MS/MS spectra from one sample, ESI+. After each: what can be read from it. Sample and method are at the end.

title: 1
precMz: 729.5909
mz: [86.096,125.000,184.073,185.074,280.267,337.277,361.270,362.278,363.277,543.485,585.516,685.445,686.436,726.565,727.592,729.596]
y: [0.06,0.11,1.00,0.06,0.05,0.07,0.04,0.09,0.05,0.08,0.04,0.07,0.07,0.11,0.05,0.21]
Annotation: Probably SM 36:2;O2, C41H81N2O6P, as [M+H]+. Elutes at 13.5 min.
Peaks: 86.096 C5H12N+ | 125.000 C2H6O4P+ | 184.073 C5H15NO4P+ | 363.277 C18H40N2O3P+

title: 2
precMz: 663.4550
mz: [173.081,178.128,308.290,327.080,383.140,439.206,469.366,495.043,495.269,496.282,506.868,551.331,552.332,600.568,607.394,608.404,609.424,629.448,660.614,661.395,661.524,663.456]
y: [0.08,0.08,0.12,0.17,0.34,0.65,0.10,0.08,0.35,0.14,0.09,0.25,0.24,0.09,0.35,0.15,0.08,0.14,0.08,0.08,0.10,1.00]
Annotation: Tentative composition C42H64O4P+. Elutes at 13.6 min.

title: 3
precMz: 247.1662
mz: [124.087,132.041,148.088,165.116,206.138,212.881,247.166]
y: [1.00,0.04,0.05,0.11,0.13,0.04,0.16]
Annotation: Tentative composition C12H19N6+. A better scan would help confirm this. Elutes at 13.4 min.
Peaks: 124.087 C6H10N3+ | 247.166 C12H19N6+ precursor

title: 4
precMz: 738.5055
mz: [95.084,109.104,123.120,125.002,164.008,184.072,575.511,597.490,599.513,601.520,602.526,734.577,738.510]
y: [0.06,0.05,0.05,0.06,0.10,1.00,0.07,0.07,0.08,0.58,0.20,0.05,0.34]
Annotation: Tentative composition C41H73NO8P+. Elutes at 13.4 min.
Peaks: 95.084 C7H11+ | 184.072 C5H15NO4P+ | 601.520 C39H69O4+ | 738.510 C41H73NO8P+ precursor

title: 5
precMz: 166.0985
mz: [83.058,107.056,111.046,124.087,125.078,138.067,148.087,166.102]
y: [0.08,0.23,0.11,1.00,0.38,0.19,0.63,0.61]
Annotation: Losses from the precursor: H2O to 148.087, C2H4 to 138.067, C2H2O to 124.087. Fragments with one fitting formula: 148.087 C8H10N3+, 124.087 C6H10N3+. Elutes at 13.4 min.

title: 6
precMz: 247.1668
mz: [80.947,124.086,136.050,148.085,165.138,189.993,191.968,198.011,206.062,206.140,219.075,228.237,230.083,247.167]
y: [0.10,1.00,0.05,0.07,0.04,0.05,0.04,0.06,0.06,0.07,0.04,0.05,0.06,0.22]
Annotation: Tentative composition C12H19N6+. A better scan would help confirm this. Elutes at 13.4 min.
Peaks: 124.086 C6H10N3+ | 165.138 C10H17N2+ loss of C2H2N4 | 206.140 C10H16N5+ loss of C2H3N | 247.167 C12H19N6+ precursor

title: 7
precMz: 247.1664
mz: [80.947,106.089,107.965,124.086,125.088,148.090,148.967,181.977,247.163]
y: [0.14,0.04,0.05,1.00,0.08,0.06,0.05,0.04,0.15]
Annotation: Tentative composition C12H19N6+. A better scan would help confirm this. Elutes at 13.5 min.
Peaks: 124.086 C6H10N3+

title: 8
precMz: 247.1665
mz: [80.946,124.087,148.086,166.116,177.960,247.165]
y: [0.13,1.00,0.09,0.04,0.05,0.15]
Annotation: Tentative composition C12H19N6+. A better scan would help confirm this. Elutes at 13.4 min.
Peaks: 124.087 C6H10N3+ | 148.086 C8H10N3+ loss of C4H9N3 | 247.165 C12H19N6+ precursor

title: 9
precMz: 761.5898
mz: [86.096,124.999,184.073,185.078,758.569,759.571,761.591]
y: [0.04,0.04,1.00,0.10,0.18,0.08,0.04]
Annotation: A weak lead: PC 34:1, C42H82NO8P, [M+H]+. The selected precursor is its M+1 isotope peak. Elutes at 13.4 min.

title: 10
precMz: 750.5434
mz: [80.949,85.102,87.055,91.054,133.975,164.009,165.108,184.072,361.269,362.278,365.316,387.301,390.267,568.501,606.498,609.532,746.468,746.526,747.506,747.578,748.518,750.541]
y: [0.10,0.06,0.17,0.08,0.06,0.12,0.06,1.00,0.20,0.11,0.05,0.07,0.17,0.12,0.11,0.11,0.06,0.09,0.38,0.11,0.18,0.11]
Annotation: Tentative composition C43H77NO7P+. Elutes at 13.6 min.

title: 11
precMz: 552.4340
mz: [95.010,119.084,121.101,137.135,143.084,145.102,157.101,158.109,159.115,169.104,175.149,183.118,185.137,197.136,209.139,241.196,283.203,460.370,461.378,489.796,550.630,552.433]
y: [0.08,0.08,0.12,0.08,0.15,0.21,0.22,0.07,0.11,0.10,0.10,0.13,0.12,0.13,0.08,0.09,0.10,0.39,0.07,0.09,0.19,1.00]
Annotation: Fragments with one fitting formula: 157.101 C12H13+, 121.101 C9H13+. Elutes at 13.5 min.

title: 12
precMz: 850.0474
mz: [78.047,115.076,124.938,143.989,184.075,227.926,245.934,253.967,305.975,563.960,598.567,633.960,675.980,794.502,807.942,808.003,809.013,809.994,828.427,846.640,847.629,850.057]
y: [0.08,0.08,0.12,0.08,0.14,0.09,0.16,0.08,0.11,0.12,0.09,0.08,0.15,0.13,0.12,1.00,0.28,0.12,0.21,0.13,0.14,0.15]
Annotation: Unknown. Elutes at 13.7 min.

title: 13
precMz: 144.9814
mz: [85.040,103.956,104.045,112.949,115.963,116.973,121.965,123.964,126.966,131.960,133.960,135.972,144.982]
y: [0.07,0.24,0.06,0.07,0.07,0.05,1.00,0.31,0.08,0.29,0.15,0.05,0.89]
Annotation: Likely inorganic or metal-containing ion. Elutes at 13.4 min.

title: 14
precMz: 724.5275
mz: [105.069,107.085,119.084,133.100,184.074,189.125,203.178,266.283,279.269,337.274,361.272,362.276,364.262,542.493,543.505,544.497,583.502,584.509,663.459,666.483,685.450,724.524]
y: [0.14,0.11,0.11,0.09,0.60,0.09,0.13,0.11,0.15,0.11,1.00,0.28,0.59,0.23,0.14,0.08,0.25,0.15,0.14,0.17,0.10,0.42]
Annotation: Composition C41H75NO7P+; not identified further. Elutes at 13.5 min.

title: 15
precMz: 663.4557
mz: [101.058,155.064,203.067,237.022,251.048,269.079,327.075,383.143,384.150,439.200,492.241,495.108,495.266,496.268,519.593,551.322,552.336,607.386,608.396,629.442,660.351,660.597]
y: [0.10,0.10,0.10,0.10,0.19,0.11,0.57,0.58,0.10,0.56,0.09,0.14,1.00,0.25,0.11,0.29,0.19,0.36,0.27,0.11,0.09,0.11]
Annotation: Composition C42H64O4P+; not identified further. A better scan would help confirm this. Elutes at 13.6 min.

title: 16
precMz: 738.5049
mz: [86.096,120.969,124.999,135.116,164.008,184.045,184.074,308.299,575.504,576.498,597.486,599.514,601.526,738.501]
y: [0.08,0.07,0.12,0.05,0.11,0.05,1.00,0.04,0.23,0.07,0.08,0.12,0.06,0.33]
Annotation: Tentative composition C39H74NNaO8P+. Likely class: Glycerophospholipids. Elutes at 13.3 min.
Peaks: 86.096 C5H12N+ | 120.969 C2H2O4P+ | 135.116 C10H15+ | 164.008 C2H8NNaO4P+ | 575.504 C37H67O4+ | 576.498 C36H66NO4+ | 738.501 C39H74NNaO8P+ precursor

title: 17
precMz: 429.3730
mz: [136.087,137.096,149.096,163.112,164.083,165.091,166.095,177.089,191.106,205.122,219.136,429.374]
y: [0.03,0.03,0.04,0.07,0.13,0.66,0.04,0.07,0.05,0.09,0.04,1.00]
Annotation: Likely formula C29H48O2 ([M+H]+, ion C29H49O2+). Elutes at 13.4 min.
Peaks: 137.096 C9H13O+ | 149.096 C10H13O+ | 163.112 C11H15O+ | 164.083 C10H12O2+• | 165.091 C10H13O2+ | 191.106 C12H15O2+ | 205.122 C13H17O2+ | 429.374 C29H49O2+ precursor
Possible structures for C29H48O2 [M+H]+ (probability): C=C(C)CCCC(C)CCCC(C)CCCC1(C)CCc2c(C)c(O)c(C)c(C)c2O1, p=30% | C=C(C)C(CCC(C)CCCC(C)C)CCC1(C)CCc2c(C)c(O)c(C)c(C)c2O1, p=3% | not listed, p=67%

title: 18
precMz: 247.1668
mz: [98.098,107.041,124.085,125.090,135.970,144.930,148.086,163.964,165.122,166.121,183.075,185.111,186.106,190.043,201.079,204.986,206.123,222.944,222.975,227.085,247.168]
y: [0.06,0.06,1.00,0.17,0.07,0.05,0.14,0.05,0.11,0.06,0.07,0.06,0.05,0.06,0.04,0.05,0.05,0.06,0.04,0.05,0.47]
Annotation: Tentative composition C12H19N6+. A better scan would help confirm this. Some main peaks are unassigned, so the spectrum may be mixed. Elutes at 13.4 min.

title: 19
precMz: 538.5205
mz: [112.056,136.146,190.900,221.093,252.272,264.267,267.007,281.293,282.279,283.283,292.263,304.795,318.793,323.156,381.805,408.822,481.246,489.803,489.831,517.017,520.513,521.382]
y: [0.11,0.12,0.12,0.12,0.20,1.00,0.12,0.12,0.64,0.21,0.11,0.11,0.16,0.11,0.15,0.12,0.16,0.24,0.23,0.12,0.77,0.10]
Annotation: Composition C34H68NO3+; not identified further. Elutes at 13.6 min.

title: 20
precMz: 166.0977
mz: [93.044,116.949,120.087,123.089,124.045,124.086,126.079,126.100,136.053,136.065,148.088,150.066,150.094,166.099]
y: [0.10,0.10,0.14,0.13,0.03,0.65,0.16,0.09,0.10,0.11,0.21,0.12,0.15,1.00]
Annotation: Losses from the precursor: H2O to 148.088, C2H2O to 124.086. Fragments with one fitting formula: 93.044 C5H5N2+. Elutes at 13.4 min.

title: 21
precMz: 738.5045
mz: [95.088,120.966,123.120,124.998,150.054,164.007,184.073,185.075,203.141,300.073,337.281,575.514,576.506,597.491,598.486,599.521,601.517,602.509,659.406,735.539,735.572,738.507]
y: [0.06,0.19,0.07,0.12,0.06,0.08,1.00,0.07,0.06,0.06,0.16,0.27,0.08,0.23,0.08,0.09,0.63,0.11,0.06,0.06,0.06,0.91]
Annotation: Tentative composition C39H74NNaO8P+. Elutes at 13.4 min.
Peaks: 203.141 C12H20NaO+ | 575.514 C34H72O4P+ | 601.517 C37H70NaO4+ | 738.507 C39H74NNaO8P+ precursor

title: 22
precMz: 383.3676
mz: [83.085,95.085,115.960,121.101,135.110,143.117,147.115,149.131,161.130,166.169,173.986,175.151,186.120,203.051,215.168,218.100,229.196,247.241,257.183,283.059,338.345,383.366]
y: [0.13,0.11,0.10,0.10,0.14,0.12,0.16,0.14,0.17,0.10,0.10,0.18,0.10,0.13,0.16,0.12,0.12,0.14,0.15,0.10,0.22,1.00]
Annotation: Losses from the precursor: CH3NO to 338.345. Fragments with one fitting formula: 121.101 C9H13+, 95.085 C7H11+, 83.085 C6H11+. Elutes at 13.4 min.

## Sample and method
Sample origin: Homo sapiens
Instrument: maXis 4G
Preparation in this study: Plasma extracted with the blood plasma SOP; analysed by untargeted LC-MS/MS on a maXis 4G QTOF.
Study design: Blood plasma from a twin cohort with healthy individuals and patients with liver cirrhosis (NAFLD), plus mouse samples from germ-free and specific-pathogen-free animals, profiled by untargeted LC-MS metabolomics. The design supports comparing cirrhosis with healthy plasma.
Material: blood plasma
Clinical group: liver cirrhosis
Project: Nobel twin study blood plasma
Keywords: blood, serum, twins, NAFLD, Cirrhosis
